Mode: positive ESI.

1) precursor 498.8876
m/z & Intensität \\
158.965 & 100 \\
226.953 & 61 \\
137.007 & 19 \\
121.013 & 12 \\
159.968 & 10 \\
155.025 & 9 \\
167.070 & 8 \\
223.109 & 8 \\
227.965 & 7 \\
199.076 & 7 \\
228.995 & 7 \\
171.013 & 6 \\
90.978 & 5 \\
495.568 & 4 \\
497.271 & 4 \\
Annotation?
Reads as inorganic or metal-containing ion. Observed at 2316 s.

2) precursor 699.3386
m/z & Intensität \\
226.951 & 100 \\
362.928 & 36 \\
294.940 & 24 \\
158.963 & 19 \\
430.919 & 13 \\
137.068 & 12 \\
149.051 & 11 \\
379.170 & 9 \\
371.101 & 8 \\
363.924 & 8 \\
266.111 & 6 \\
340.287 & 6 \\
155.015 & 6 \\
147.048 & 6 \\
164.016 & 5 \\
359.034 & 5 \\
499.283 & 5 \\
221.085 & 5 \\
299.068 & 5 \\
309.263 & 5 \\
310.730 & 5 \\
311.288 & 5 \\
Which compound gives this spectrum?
Reads as siloxane background ion. A better scan would help confirm this. Observed at 2316 s.

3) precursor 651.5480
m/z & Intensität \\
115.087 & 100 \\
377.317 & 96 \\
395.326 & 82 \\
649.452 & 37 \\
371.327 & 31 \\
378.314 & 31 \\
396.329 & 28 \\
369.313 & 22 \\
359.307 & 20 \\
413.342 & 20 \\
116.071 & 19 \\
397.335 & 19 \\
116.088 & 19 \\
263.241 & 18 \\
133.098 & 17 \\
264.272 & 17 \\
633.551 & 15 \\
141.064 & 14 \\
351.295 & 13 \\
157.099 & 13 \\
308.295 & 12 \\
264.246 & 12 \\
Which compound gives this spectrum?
Small ions: 116.071 C5H10NO2+, 115.087 C5H11N2O+. Ranked ion formulas (unconfirmed): C42H71N2O3+ (score 0.14, explains 75%). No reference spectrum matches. Observed at 2317 s.

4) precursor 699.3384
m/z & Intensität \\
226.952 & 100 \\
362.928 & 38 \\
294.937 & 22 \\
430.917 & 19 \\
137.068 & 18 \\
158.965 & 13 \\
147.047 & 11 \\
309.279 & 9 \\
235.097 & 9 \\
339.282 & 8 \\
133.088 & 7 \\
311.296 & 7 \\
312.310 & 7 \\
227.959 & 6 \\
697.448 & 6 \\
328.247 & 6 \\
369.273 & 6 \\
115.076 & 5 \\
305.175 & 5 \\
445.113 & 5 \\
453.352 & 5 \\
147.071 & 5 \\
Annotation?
Reads as siloxane background ion. A better scan would help confirm this. Observed at 2317 s.

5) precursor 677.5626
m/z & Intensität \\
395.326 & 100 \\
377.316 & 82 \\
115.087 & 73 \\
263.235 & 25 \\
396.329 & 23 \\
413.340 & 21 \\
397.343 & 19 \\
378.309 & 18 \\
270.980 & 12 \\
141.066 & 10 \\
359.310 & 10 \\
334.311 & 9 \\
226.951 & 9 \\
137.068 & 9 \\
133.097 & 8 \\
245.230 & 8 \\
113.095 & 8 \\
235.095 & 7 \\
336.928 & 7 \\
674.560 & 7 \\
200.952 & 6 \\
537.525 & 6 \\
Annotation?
Small ions: 115.087 C5H11N2O+. Ranked ion formulas (unconfirmed): C37H78N2O6P+ (score 0.15, explains 82%). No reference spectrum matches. Observed at 2317 s.

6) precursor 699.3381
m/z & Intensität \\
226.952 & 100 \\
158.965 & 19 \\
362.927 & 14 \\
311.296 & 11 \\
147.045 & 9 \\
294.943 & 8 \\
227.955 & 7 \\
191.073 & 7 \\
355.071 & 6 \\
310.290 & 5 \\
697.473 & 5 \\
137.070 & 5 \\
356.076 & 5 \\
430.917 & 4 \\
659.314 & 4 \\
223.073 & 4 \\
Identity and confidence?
Reads as siloxane background ion. A better scan would help confirm this. Observed at 2318 s.

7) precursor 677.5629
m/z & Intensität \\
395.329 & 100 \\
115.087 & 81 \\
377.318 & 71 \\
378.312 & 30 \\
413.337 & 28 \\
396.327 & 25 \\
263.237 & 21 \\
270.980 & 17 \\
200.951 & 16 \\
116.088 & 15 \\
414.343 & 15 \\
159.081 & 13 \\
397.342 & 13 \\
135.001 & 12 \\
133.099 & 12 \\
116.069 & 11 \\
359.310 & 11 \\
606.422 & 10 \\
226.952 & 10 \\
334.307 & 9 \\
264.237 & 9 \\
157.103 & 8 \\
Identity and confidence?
Small ions: 115.087 C5H11N2O+. Ranked ion formulas (unconfirmed): C37H78N2O6P+ (score 0.15, explains 78%). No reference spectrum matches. Observed at 2318 s.

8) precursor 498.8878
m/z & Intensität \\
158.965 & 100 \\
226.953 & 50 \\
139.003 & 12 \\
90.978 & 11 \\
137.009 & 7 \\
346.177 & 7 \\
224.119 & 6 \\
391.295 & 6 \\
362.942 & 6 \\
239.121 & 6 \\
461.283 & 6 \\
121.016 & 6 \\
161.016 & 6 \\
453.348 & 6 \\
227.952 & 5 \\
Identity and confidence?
Reads as inorganic or metal-containing ion. Observed at 2319 s.

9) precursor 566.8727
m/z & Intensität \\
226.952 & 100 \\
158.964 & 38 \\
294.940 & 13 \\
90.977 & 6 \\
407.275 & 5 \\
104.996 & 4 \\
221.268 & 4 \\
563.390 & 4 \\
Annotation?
Reads as inorganic or metal-containing ion. Observed at 2319 s.

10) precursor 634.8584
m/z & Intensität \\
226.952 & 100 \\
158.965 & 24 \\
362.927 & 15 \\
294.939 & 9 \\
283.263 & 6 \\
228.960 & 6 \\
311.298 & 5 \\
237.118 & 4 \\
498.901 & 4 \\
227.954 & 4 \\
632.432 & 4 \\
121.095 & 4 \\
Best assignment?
Reads as inorganic or metal-containing ion. Observed at 2319 s.

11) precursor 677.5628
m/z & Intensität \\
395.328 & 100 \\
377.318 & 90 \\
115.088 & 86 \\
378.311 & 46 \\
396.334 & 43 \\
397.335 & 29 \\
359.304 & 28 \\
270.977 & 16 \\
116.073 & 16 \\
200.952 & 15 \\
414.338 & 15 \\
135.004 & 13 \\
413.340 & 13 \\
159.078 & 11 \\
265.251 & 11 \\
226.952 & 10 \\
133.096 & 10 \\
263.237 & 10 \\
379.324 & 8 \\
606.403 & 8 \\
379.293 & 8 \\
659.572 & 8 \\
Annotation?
Small ions: 133.096 C5H13N2O2+, 115.088 C5H11N2O+. Ranked ion formulas (unconfirmed): C37H78N2O6P+ (score 0.16, explains 86%). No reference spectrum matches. Observed at 2320 s.

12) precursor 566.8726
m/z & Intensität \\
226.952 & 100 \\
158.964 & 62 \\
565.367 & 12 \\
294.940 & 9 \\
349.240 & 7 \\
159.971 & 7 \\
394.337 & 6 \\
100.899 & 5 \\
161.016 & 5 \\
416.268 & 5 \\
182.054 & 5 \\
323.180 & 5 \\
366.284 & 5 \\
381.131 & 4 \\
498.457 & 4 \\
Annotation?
Reads as inorganic or metal-containing ion. Observed at 2320 s.

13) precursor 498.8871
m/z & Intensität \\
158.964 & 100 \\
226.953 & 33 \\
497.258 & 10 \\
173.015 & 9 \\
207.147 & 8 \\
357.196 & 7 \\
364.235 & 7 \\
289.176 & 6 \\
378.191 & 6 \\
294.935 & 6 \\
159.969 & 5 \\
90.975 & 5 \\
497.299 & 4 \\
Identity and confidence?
Reads as inorganic or metal-containing ion. Observed at 2321 s.

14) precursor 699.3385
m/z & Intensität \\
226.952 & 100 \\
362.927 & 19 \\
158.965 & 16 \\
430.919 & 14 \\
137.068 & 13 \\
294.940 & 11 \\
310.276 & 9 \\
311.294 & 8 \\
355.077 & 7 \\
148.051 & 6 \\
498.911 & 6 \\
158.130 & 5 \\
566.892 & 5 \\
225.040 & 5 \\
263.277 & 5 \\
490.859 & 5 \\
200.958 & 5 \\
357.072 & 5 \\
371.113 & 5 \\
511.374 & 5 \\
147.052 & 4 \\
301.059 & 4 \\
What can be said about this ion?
Reads as siloxane background ion. A better scan would help confirm this. Observed at 2321 s.

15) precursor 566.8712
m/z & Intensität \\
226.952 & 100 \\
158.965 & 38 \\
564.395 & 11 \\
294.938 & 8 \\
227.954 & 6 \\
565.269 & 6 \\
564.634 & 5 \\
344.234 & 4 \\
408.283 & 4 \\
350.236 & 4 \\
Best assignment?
Reads as inorganic or metal-containing ion. Observed at 2322 s.

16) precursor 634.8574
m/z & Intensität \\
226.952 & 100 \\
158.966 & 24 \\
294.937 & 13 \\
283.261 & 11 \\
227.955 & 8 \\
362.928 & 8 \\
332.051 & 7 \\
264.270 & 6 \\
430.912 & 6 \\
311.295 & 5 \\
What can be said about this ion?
Reads as inorganic or metal-containing ion. Observed at 2322 s.

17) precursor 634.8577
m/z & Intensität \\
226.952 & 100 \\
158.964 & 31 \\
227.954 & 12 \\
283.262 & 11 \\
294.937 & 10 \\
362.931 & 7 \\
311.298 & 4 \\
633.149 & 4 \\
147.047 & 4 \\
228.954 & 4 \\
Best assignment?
Reads as inorganic or metal-containing ion. Observed at 2323 s.

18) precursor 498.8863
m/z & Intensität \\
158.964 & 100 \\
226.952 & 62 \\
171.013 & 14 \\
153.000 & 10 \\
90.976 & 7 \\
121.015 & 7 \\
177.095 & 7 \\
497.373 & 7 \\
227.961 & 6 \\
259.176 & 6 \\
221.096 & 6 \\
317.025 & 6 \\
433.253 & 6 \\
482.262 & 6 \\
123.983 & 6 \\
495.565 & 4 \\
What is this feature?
Reads as inorganic or metal-containing ion. Observed at 2324 s.

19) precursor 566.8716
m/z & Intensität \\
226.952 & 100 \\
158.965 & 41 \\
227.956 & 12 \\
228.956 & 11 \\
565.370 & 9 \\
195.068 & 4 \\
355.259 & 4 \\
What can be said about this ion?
Reads as inorganic or metal-containing ion. Observed at 2324 s.

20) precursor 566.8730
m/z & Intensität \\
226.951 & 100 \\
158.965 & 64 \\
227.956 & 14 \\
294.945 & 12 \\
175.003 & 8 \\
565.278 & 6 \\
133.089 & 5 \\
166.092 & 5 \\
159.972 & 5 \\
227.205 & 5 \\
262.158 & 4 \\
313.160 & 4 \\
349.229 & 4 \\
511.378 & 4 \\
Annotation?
Reads as inorganic or metal-containing ion. Observed at 2326 s.

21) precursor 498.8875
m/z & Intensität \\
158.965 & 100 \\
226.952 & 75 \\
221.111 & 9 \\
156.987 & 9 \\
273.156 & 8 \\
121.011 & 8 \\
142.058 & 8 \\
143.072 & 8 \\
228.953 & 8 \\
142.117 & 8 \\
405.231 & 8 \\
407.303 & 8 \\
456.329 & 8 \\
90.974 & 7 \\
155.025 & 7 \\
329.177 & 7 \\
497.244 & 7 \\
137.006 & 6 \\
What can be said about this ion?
Reads as inorganic or metal-containing ion. Observed at 2328 s.

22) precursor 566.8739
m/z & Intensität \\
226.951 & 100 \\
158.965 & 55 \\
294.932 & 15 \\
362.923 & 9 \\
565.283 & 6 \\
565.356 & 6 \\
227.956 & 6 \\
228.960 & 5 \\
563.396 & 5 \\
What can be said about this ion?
Reads as inorganic or metal-containing ion. Observed at 2335 s.

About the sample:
Organism or sample type: Pseudomonas aeruginosa
Mass spectrometer: maXis
Preparation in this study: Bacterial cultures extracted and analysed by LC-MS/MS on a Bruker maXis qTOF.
Genotype: wild type
Strain: PAO1
Title: Paeruginosa PAO1 - PhzF2 metabolomics
Repository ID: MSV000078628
